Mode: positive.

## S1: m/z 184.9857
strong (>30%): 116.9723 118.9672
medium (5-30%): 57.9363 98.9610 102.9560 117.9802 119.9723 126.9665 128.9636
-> Likely inorganic or metal-containing ion. (p = 0.80). tR 598 s.

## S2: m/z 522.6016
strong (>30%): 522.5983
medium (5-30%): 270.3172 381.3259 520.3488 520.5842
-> Composition C36H76N+; not identified further. A better scan would help confirm this. tR 594 s.

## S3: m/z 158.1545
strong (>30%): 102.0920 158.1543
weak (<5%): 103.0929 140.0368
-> Tentative composition C9H20NO+. (p = 0.85). tR 314 s.
Peak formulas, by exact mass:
102.0920 C5H12NO+ (loss of C4H8)
158.1543 precursor

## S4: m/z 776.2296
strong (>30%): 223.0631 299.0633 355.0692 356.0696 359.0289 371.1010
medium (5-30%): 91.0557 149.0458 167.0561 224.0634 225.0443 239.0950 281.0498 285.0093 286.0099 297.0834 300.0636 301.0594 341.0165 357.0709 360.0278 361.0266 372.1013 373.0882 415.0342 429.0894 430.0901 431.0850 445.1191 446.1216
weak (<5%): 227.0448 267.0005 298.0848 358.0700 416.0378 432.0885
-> Likely siloxane background ion. (p = 0.95). tR 612 s.

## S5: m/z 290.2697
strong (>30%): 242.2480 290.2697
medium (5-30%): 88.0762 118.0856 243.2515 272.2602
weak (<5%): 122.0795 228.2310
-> Likely formula C16H35NO3 ([M+H]+, ion C16H36NO3+). (p = 0.81). tR 336 s.
Possible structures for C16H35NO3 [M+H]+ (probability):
N,N-bis(2-hydroxyethyl)dodecan-1-amine oxide, CCCCCCCCCCCC[N+]([O-])(CCO)CCO 0.46
other 0.54
Peak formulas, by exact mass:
88.0762 C4H10NO+
118.0856 C5H12NO2+ (loss of C11H24O)
242.2480 C15H32NO+ (loss of CH4O2)
272.2602 C16H34NO2+ (loss of H2O)
290.2697 precursor

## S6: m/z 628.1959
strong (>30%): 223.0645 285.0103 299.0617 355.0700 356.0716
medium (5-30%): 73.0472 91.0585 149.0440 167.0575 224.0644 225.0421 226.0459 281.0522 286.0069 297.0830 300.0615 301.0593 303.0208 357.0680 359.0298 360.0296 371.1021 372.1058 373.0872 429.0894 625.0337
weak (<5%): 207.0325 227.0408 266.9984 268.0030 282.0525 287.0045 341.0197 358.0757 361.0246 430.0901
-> Likely siloxane background ion. (p = 0.95). tR 555 s.

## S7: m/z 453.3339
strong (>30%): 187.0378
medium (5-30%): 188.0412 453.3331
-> Tentative composition C28H46NaO3+. Another ion of the same compound would help confirm this. (p = 0.68). tR 614 s.
Peak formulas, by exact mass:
187.0378 C9H8NaO3+
453.3331 precursor

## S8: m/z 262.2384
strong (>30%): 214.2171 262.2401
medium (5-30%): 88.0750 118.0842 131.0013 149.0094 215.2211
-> Likely formula C14H31NO3 ([M+H]+, ion C14H32NO3+). (p = 0.81). tR 297 s.
Possible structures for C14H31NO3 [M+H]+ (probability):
N,N-bis(2-hydroxyethyl)decan-1-amine oxide, CCCCCCCCCC[N+]([O-])(CCO)CCO 0.35
other 0.65
Peak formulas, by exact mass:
88.0750 C4H10NO+ (loss of C10H22O2)
214.2171 C13H28NO+ (loss of CH4O2)
262.2401 precursor

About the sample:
Instrument: maXis
Study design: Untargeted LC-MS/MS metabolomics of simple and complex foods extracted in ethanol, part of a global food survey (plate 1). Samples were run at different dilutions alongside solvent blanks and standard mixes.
Sample metadata: run type: blank; method: C18 RP-UHPLC, positive mode, maXis Impact
Project: FOOD Project - Plate 1
